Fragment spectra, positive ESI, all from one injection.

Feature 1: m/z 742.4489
120.080 = 6 C8H10N+; 127.086 = 16 C6H11N2O+; 155.081 = 45 C7H11N2O2+; 183.148 = 84 C10H19N2O+; 184.151 = 9; 211.143 = 100 C11H19N2O2+; 212.147 = 9; 217.134 = 17 C13H17N2O+; 223.143 = 7 C12H19N2O2+; 227.172 = 9;
229.154 = 23 C11H21N2O3+; 230.115 = 12; 231.171 = 40 C11H23N2O3+; 245.127 = 19 C14H17N2O2+; 274.156 = 12; 284.139 = 23 C16H18N3O2+; 302.149 = 23 C16H20N3O3+; 324.228 = 51 C17H30N3O3+; 325.231 = 11; 358.212 = 8;
370.213 = 10; 371.212 = 15; 399.202 = 31; 400.206 = 11; 441.306 = 98; 442.309 = 27; 484.290 = 29; 485.293 = 8; 512.286 = 37 C27H38N5O5+; 513.290 = 12;
588.374 = 7; 597.374 = 18; 598.376 = 9; 625.371 = 40; 626.372 = 13; 742.447 = 63 C38H60N7O8+ (precursor)
Tentatively CCC(C)C(NC(=O)C(NC(=O)C1CCCN1C(=O)C(Cc1ccccc1)NC(=O)C1CCCN1C(=O)CN)C(C)CC)C(=O)NC(C(=O)O)C(C)C or a related isomer (C38H59N7O8, [M+H]+). (p = 0.52). Eluted at 5.2 min.
Possible structures for C38H59N7O8 [M+H]+ (probability): CCC(C)C(NC(=O)C(NC(=O)C1CCCN1C(=O)C(Cc1ccccc1)NC(=O)C1CCCN1C(=O)CN)C(C)CC)C(=O)NC(C(=O)O)C(C)C 42%; CCC(C)C(NC(=O)C1CCCN1C(=O)C(Cc1ccccc1)NC(=O)C1CCCN1C(=O)CN)C(=O)NC(CC(C)C)C(=O)NC(C(=O)O)C(C)C 12%; not listed 46%

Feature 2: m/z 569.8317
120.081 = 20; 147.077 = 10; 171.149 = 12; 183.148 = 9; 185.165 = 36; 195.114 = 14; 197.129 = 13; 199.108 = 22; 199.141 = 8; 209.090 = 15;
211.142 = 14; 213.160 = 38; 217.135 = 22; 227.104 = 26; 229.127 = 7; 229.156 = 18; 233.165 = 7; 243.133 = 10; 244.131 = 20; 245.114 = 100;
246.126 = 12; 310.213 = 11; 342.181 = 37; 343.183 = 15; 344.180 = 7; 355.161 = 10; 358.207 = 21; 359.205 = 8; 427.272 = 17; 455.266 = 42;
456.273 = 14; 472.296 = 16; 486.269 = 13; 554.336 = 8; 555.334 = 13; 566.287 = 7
By mass alone: 120.081 C8H10N+. Commonly read as 120.081 (phenylalanine immonium), though other structures fit. Formula: undetermined. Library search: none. Eluted at 5.2 min.

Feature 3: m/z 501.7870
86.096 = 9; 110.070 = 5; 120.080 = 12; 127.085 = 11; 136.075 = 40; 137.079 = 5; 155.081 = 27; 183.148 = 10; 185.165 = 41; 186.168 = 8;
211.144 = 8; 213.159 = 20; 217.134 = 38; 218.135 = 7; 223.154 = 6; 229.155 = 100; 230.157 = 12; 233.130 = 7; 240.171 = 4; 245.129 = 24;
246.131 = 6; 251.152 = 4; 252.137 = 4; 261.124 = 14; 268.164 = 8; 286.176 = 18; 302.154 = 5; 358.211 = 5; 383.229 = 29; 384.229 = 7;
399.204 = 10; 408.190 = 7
By mass alone: 120.080 C8H10N+, 86.096 C5H12N+. Formula: undetermined. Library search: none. Eluted at 5.2 min.

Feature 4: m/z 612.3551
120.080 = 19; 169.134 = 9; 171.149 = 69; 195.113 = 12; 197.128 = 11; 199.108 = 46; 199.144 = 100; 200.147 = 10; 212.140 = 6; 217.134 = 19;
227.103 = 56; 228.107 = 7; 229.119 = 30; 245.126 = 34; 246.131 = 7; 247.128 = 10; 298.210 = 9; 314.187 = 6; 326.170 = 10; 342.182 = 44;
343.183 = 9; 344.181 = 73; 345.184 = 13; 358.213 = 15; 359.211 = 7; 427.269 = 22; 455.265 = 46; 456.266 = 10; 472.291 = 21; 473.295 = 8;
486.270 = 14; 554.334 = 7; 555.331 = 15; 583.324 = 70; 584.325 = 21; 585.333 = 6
By mass alone: 169.134 C9H17N2O+, 120.080 C8H10N+. Commonly read as 120.080 (phenylalanine immonium), though other structures fit. Formula: undetermined. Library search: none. Eluted at 5.3 min.

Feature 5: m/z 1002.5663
136.075 = 4 C8H10NO+; 213.159 = 7 C11H21N2O2+; 217.133 = 8 C13H17N2O+; 229.155 = 23 C11H21N2O3+; 245.128 = 9 C14H17N2O2+; 286.176 = 10; 376.224 = 6; 383.229 = 100; 384.231 = 21; 399.202 = 8;
408.192 = 7; 530.295 = 6; 592.348 = 5; 620.342 = 7; 627.349 = 55; 628.352 = 17; 790.412 = 17; 791.417 = 7; 1002.562 = 44 C52H76N9O11+ (precursor)
Ion C52H76N9O11+, likely [M+H]+ of C52H75N9O11; structure open. (p = 0.88). Eluted at 5.3 min.

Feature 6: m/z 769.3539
116.070 = 1 C5H10NO2+; 120.081 = 1 C8H10N+; 169.134 = 1 C9H17N2O+; 197.128 = 1; 211.142 = 1; 215.139 = 1; 217.135 = 1; 226.122 = 1 C15H16NO+; 229.154 = 1; 230.117 = 1 C14H16NO2+;
233.125 = 3; 244.128 = 1; 245.131 = 2; 261.125 = 2; 263.138 = 2; 326.207 = 1; 337.221 = 1; 340.159 = 2; 372.184 = 1; 376.188 = 1;
398.171 = 2; 453.246 = 1; 473.277 = 2; 474.278 = 1; 507.265 = 1; 509.250 = 1; 527.285 = 1; 558.333 = 1; 626.296 = 3; 627.299 = 1;
654.293 = 1 C36H40N5O7+; 668.396 = 1; 668.892 = 1; 672.302 = 8; 673.308 = 4; 769.353 = 100 C39H50N6NaO9+ (precursor)
Ion C39H50N6NaO9+, likely [M+Na]+ of C39H50N6O9; structure open. Another ion of the same compound would help confirm this. (p = 0.88). Eluted at 5.3 min.

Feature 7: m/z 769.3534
173.126 = 1; 183.149 = 2 C10H19N2O+; 201.123 = 1; 205.123 = 1 C13H17O2+; 211.146 = 2; 217.134 = 1 C13H17N2O+; 226.119 = 1; 227.108 = 1; 229.155 = 3; 230.114 = 2;
233.129 = 2; 234.131 = 1; 244.130 = 2; 245.125 = 2; 261.121 = 1; 263.141 = 2; 296.196 = 1; 340.162 = 1; 342.188 = 1; 360.186 = 1;
376.188 = 1; 398.171 = 1; 410.204 = 1; 454.237 = 1; 473.277 = 3; 474.279 = 1; 509.233 = 1; 511.258 = 1; 527.288 = 2; 558.334 = 1;
626.292 = 3; 627.298 = 1; 668.396 = 1; 672.303 = 7; 673.302 = 2; 769.353 = 100 C39H50N6NaO9+ (precursor)
Ion C39H50N6NaO9+, likely [M+Na]+ of C39H50N6O9; structure open. Class: Polypeptides. Another ion of the same compound would help confirm this. (p = 0.89). Eluted at 5.3 min.

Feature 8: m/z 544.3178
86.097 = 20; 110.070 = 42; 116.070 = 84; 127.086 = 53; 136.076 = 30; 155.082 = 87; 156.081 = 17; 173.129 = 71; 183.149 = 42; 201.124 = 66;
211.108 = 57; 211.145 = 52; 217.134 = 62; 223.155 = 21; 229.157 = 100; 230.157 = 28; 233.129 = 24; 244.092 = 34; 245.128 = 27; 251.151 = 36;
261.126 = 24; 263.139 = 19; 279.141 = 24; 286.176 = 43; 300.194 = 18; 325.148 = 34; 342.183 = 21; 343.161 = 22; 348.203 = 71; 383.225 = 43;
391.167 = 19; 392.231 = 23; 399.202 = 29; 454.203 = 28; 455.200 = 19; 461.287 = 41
By mass alone: 156.081 C11H10N+, 116.070 C5H10NO2+, 86.097 C5H12N+. Commonly read as 86.097 (leucine or isoleucine immonium), though other structures fit. Formula: undetermined. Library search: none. Eluted at 5.3 min.

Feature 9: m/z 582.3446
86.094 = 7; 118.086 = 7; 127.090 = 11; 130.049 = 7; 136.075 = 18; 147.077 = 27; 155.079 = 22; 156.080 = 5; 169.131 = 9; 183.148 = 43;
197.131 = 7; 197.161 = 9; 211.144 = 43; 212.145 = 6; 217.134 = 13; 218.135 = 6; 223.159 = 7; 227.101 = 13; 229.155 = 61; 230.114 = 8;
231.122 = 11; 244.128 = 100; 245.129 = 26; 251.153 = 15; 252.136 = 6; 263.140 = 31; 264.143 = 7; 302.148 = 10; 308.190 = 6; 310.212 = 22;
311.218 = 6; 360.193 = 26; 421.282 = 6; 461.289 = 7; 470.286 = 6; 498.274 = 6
By mass alone: 130.049 C5H8NO3+, 118.086 C5H12NO2+. Formula: undetermined. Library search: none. Eluted at 5.4 min.

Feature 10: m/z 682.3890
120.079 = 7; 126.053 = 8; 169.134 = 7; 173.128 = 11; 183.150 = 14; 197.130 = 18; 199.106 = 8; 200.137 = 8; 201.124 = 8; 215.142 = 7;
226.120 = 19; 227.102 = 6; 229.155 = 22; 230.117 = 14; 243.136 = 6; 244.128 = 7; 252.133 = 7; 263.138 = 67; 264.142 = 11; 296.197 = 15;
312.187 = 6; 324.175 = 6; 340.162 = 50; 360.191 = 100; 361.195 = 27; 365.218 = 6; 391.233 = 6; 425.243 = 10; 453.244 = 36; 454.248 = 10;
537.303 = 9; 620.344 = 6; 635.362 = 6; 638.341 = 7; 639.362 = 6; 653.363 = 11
By mass alone: 169.134 C9H17N2O+. Formula: undetermined. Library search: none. Eluted at 5.5 min.

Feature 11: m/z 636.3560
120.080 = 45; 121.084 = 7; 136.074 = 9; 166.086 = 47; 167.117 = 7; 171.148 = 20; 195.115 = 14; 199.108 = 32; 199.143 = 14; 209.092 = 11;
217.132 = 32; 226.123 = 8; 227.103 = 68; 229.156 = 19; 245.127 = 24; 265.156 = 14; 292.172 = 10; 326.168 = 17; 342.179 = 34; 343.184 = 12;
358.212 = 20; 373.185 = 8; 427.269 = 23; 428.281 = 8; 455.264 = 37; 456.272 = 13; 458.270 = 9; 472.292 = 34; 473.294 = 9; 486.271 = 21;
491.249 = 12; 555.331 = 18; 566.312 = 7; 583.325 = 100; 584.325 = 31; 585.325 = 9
By mass alone: 120.080 C8H10N+. Commonly read as 120.080 (phenylalanine immonium), though other structures fit. Formula: undetermined. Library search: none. Eluted at 5.5 min.

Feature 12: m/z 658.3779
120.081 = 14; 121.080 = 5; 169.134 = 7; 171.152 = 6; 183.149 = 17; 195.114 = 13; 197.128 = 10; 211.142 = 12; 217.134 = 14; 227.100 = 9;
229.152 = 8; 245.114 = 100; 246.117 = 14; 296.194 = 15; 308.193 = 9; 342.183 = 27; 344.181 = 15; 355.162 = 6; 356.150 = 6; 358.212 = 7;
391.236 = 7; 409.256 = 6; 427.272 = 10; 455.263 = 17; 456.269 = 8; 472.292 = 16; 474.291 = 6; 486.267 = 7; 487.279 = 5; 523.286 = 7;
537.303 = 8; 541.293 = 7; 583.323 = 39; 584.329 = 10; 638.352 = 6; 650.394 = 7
By mass alone: 169.134 C9H17N2O+, 120.081 C8H10N+. Formula: undetermined. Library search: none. Eluted at 5.6 min.

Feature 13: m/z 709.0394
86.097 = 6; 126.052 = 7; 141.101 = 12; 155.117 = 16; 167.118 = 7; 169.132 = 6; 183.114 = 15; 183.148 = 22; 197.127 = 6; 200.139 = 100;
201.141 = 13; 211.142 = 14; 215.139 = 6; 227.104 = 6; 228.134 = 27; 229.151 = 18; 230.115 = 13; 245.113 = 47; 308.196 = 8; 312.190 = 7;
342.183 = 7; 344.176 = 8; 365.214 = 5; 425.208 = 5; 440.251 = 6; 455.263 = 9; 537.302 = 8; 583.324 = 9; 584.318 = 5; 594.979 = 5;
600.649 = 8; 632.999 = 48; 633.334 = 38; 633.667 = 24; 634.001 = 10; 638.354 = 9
By mass alone: 167.118 C9H15N2O+, 86.097 C5H12N+. Formula: undetermined. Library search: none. Eluted at 5.6 min.

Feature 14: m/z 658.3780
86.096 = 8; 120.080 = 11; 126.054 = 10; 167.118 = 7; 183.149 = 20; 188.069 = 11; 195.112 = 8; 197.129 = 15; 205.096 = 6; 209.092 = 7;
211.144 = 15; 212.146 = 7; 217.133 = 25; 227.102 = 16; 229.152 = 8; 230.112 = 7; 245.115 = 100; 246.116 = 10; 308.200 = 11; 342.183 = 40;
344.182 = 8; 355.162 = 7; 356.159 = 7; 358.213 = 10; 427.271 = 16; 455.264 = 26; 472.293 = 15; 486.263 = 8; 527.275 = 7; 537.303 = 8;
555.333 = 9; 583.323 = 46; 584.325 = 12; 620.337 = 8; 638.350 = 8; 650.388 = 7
By mass alone: 120.080 C8H10N+, 86.096 C5H12N+. Formula: undetermined. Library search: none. Eluted at 5.6 min.

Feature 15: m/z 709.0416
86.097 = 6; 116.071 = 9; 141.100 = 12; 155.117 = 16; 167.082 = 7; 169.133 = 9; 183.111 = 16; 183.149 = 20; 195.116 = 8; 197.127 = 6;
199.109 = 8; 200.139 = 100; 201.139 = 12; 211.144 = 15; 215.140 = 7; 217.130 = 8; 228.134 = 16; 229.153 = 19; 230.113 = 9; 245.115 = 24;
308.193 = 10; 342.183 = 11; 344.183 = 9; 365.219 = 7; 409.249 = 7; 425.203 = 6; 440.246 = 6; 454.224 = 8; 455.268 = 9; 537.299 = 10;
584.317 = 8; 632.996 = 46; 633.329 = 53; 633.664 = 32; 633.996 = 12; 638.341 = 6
By mass alone: 116.071 C5H10NO2+, 86.097 C5H12N+. Formula: undetermined. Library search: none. Eluted at 5.6 min.

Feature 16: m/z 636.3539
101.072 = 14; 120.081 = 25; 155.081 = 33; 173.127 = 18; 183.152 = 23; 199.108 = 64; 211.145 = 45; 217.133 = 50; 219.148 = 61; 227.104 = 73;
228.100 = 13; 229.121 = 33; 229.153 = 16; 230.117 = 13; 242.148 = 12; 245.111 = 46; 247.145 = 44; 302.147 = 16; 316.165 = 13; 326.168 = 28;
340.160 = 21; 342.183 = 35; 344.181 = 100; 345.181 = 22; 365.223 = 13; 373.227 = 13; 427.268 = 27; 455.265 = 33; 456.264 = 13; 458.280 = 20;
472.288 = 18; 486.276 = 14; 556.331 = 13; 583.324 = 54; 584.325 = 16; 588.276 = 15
Best ion formula, uncertain: C30H54NO13+. This spectrum alone may not be enough to confirm it. Eluted at 5.6 min.

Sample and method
Organism or sample type: Staphylococcus aureus
MS platform: impact
Time: 3.0 h
Method: positive polarity, MS2
Strain: LAC
Medium: CA-MHB
Dataset: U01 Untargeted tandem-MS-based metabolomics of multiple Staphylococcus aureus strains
